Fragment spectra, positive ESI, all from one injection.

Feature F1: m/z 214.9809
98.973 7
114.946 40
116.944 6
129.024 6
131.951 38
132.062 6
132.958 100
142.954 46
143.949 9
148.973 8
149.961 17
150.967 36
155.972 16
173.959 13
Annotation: Likely inorganic or metal-containing ion. RT 5 s.

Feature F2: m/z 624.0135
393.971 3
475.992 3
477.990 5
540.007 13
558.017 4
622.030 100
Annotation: Likely inorganic or metal-containing ion. This scan alone may not settle the call. RT 6 s.

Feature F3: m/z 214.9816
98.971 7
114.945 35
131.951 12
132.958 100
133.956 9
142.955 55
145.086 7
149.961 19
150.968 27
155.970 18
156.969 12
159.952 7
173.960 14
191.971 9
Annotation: Likely inorganic or metal-containing ion. RT 7 s.

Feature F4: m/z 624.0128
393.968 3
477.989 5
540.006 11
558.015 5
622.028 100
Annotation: Likely inorganic or metal-containing ion. This scan alone may not settle the call. RT 7 s.

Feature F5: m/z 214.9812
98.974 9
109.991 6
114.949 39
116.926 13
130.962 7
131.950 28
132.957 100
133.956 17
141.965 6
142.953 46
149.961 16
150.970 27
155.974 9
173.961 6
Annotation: Likely inorganic or metal-containing ion. RT 8 s.

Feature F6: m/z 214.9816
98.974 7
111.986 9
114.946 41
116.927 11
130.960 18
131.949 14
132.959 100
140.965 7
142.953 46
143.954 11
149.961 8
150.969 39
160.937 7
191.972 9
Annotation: Likely inorganic or metal-containing ion. RT 10 s.

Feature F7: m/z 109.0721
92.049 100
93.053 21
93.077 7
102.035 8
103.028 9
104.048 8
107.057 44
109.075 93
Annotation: Ranked ion formulas (unconfirmed): C4H10N2Na+, score 0.10. RT 25 s.

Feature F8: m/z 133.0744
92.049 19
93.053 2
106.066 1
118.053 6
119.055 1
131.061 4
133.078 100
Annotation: Composition C8H9N2+; not identified further. This scan alone may not settle the call. RT 28 s.

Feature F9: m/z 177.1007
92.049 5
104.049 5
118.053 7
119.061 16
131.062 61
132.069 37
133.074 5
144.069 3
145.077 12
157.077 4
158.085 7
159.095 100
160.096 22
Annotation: C10H13N2O+; most likely C10H12N2O as [M+H]+. No structure assigned. This scan alone may not settle the call. RT 35 s.
Candidates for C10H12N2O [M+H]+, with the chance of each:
3-(1H-benzimidazol-2-yl)propan-1-ol, OCCCc1nc2ccccc2[nH]1 (0.37)
something else (0.63)

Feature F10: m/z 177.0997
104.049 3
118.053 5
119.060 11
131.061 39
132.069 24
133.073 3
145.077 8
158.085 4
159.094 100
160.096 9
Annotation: C10H13N2O+; most likely C10H12N2O as [M+H]+. No structure assigned. Some main peaks are unassigned, so the spectrum may be mixed. RT 37 s.

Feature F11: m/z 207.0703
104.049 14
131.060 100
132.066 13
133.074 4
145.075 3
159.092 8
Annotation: Ranked ion formulas (unconfirmed): C9H11N4S+, score 0.35. RT 53 s.

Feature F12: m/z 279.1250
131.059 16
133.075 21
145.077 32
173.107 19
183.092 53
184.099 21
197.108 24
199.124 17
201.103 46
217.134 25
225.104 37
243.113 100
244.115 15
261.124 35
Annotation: Probably not a sample metabolite as such: calcium adduct ion, CaC9H25N3O2S+. RT 58 s.

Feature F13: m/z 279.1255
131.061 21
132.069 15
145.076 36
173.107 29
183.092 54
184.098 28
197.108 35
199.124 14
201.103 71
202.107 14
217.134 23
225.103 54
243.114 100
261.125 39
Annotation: Probably not a sample metabolite as such: calcium adduct ion, CaC9H25N3O2S+. RT 58 s.

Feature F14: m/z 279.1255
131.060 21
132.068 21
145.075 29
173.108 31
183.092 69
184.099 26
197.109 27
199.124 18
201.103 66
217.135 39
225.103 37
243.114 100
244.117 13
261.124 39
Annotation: Probably not a sample metabolite as such: calcium adduct ion, CaC9H25N3O2S+. RT 59 s.

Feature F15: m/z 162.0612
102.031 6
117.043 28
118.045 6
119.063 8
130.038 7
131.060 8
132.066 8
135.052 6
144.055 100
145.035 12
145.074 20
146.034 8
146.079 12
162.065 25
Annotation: Losses from the precursor: NH3 to 145.035. Ranked ion formulas (unconfirmed): C6H9N3NaO+, score 0.09. RT 64 s.

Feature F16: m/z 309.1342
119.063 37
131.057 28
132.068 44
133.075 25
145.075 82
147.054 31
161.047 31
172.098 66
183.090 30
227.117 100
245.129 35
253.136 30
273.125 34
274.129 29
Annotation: Ranked ion formulas (unconfirmed): C17H17N4O2+, score 0.10. RT 68 s.

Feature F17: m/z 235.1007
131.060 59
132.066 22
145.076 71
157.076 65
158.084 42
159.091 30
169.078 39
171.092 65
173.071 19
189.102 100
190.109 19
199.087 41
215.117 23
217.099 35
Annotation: Probably not a sample metabolite as such: calcium adduct ion, CaC12H19O2+. RT 74 s.

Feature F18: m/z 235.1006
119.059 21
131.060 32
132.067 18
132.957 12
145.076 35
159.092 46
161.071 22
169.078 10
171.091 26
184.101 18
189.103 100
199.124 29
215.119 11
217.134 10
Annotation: Probably not a sample metabolite as such: calcium adduct ion, CaC12H19O2+. RT 76 s.

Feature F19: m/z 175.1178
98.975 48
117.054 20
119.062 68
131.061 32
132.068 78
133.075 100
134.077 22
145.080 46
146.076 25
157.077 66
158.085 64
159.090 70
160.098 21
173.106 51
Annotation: By mass alone: 117.054 C5H9O3+. RT 78 s.

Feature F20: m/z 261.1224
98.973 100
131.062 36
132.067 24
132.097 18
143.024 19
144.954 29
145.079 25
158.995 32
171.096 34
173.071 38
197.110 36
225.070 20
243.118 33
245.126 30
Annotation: Losses from the precursor: CH2O2 + H2O to 197.110. RT 93 s.

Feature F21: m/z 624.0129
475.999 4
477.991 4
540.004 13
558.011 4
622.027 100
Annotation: Likely inorganic or metal-containing ion. This scan alone may not settle the call. RT 99 s.

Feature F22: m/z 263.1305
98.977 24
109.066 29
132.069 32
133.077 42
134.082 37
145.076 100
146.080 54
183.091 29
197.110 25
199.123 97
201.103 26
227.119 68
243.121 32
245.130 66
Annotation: Unknown. RT 100 s.

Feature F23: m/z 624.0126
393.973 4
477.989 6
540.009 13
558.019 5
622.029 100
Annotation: Likely inorganic or metal-containing ion. This scan alone may not settle the call. RT 102 s.

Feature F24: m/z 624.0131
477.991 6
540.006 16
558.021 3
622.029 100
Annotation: Likely inorganic or metal-containing ion. This scan alone may not settle the call. RT 105 s.

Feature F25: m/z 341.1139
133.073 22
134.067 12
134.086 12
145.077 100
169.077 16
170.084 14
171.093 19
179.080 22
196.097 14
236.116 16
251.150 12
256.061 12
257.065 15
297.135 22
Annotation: Ranked ion formulas (unconfirmed): C15H21N2O5S+, score 0.18. RT 112 s.

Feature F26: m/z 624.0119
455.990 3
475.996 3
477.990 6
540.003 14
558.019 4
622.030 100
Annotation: Likely inorganic or metal-containing ion. This scan alone may not settle the call. RT 120 s.

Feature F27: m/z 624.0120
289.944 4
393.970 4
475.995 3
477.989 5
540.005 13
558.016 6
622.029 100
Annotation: Likely inorganic or metal-containing ion. This scan alone may not settle the call. RT 123 s.

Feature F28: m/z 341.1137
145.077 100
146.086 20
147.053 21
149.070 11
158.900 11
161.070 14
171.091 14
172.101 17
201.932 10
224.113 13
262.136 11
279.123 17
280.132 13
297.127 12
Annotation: Losses from the precursor: CO2 to 297.127. Ranked ion formulas (unconfirmed): C15H21N2O5S+, score 0.10. RT 130 s.

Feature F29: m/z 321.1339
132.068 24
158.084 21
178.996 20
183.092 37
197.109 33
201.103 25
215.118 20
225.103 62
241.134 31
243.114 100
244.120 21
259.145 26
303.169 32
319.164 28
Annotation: Ranked ion formulas (unconfirmed): C18H17N4O2+, score 0.22. RT 131 s.

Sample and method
Instrument: impact
Preparation in this study: Sea surface water extracted on C18 or carbon solid phase; aerosol collected as sea spray; injections of 5-20 uL; reversed-phase LC on Bruker maXis Impact QTOF.
Study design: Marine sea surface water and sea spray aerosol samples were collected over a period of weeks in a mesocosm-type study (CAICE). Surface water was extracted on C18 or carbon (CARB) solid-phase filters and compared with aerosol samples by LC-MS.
Method: injection 10 uL
Extract: aerosol headspace collection
Material: sea spray aerosol
Project: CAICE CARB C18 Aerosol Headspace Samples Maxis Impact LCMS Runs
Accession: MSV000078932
